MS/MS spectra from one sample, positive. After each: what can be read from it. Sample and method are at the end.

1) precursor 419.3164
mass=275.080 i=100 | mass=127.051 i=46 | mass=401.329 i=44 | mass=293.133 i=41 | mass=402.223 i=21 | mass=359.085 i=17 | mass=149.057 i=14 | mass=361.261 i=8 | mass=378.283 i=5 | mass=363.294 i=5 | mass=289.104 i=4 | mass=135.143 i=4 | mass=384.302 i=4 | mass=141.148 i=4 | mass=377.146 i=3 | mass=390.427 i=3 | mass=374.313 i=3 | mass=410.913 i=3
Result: Best ion formula, uncertain: C26H43O4+. A better scan would help confirm this. Much of the strong signal is not assigned to this ion. Observed at 4676 s.

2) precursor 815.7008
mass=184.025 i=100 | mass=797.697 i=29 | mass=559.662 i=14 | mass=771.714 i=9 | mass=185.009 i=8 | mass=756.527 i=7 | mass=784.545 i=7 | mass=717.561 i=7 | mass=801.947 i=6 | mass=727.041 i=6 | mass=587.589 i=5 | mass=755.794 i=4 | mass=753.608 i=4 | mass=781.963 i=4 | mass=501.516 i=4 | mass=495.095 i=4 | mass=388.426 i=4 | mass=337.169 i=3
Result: Best ion formula, uncertain: C47H96N2O6P+. Observed at 4684 s.

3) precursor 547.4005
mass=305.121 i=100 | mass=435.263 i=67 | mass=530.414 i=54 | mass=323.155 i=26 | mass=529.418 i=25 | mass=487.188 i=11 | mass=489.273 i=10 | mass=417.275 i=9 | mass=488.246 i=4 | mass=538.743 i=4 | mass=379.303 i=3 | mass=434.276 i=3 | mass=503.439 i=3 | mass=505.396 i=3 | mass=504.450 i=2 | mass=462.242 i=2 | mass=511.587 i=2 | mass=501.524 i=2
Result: Ion formula C33H55O6+; adduct and structure open. A better scan would help confirm this. Much of the strong signal is not assigned to this ion. Observed at 4695 s.

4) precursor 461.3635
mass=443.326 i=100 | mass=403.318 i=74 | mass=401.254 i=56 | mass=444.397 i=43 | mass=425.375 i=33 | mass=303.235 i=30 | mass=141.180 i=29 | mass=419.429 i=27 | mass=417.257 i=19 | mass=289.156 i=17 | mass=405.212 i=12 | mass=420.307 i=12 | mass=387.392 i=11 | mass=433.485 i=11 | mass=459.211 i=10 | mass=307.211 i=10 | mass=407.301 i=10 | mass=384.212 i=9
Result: Best ion formula, uncertain: C29H49O4+. A better scan would help confirm this. Much of the strong signal is not assigned to this ion. Observed at 4696 s.

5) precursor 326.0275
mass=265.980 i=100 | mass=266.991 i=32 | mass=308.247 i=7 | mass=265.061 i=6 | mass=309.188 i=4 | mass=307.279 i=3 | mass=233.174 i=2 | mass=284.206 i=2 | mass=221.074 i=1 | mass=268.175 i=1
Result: Likely inorganic or metal-containing ion. A better scan would help confirm this. Estimated probability 0.78. Observed at 4700 s.

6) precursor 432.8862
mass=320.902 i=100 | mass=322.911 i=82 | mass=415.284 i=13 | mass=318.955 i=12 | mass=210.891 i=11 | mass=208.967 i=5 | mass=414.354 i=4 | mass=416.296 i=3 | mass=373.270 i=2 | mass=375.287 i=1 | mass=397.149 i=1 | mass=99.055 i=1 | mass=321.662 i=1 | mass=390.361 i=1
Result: Likely inorganic or metal-containing ion. Estimated probability 0.80. Observed at 4717 s.

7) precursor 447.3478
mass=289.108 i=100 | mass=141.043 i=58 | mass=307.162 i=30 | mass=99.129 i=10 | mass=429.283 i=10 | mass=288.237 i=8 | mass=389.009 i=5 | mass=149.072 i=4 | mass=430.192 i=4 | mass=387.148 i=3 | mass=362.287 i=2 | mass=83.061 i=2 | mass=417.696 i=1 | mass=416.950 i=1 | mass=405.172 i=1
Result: Best ion formula, uncertain: C28H47O4+. A better scan would help confirm this. Much of the strong signal is not assigned to this ion. Observed at 4722 s.

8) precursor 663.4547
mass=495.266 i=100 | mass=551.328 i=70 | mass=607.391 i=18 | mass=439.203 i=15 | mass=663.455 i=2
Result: Losses from the precursor: C4H8 to 607.391. [M+H]+ of C42H63O4P, probably Tris(2,4-di-tert-butylphenyl)phosphate, CC(C)(C)c1ccc(OP(=O)(Oc2ccc(C(C)(C)C)cc2C(C)(C)C)Oc2ccc(C(C)(C)C)cc2C(C)(C)C)c(C(C)(C)C)c1. Estimated probability 0.80. Observed at 4722 s.
Candidates for C42H63O4P [M+H]+, with the chance of each: Tris(2,4-di-tert-butylphenyl)phosphate, CC(C)(C)c1ccc(OP(=O)(Oc2ccc(C(C)(C)C)cc2C(C)(C)C)Oc2ccc(C(C)(C)C)cc2C(C)(C)C)c(C(C)(C)C)c1, p=80% | tris(3,5-ditert-butylphenyl) phosphate, CC(C)(C)c1cc(OP(=O)(Oc2cc(C(C)(C)C)cc(C(C)(C)C)c2)Oc2cc(C(C)(C)C)cc(C(C)(C)C)c2)cc(C(C)(C)C)c1, p=4% | none of these, p=16%

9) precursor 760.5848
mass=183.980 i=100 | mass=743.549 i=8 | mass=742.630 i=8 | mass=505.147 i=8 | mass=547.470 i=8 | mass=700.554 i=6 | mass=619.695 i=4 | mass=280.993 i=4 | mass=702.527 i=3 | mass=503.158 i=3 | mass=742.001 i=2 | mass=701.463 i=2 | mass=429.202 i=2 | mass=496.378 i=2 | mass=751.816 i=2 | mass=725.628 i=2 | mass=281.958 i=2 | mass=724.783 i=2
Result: A weak lead: PC 34:1, C42H83NO8P, [M]+. Estimated probability 0.56. Observed at 4726 s.

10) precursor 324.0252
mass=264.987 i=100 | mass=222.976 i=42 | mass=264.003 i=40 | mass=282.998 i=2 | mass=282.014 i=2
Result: Losses from the precursor: C2H4O2 to 264.003. Candidate ion formulas, none certain: C8H16KNO8P+ (100% of fragment height). Observed at 4726 s.

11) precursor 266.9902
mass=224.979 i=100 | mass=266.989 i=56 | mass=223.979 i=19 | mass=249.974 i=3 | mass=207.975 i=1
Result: Likely inorganic or metal-containing ion. Estimated probability 0.80. Observed at 4729 s.

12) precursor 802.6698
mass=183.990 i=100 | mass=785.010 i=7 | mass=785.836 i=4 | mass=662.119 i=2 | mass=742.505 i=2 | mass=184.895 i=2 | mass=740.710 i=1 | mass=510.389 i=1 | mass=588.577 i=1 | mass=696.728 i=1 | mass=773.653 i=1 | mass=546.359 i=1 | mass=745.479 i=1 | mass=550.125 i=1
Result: Best ion formula, uncertain: C46H93NO7P+. A better scan would help confirm this. Much of the strong signal is not assigned to this ion. Observed at 4732 s.

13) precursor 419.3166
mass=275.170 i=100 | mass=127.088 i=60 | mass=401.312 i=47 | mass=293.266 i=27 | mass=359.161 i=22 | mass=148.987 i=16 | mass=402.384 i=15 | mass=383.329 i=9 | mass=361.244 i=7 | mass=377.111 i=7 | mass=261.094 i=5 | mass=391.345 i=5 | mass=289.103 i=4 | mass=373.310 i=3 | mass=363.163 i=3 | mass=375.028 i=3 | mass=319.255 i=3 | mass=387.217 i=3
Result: Best ion formula, uncertain: C26H43O4+. Much of the strong signal is not assigned to this ion. Observed at 4740 s.

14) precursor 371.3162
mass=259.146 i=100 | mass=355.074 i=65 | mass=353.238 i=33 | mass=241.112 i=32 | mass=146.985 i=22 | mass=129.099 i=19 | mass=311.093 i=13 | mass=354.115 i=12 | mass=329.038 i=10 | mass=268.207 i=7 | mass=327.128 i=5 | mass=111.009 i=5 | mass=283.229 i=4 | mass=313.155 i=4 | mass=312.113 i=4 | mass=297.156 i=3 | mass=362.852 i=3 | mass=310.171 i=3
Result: Ion formula C22H43O4+; adduct and structure open. A better scan would help confirm this. Much of the strong signal is not assigned to this ion. Observed at 4753 s.

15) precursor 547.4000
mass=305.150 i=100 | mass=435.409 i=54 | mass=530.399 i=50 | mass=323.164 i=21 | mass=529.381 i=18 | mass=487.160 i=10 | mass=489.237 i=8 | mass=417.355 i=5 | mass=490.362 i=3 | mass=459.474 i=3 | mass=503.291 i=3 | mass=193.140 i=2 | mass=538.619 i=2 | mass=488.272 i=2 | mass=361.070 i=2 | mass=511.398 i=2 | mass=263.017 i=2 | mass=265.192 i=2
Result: Best ion formula, uncertain: C33H55O6+. Much of the strong signal is not assigned to this ion. Observed at 4757 s.

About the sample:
Organism or sample type: Homo sapiens
Mass spectrometer: LTQ Orbitrap Velos
Material: cultured lung cells, lipid extract
Extract: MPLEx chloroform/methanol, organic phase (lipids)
Strain: Calu-3
Method: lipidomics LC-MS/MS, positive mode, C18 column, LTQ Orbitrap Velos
Time: 12 h
Treatment: mock infection
Title: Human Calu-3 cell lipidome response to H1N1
Keywords: omics, lipidomics, H7N9
Accession: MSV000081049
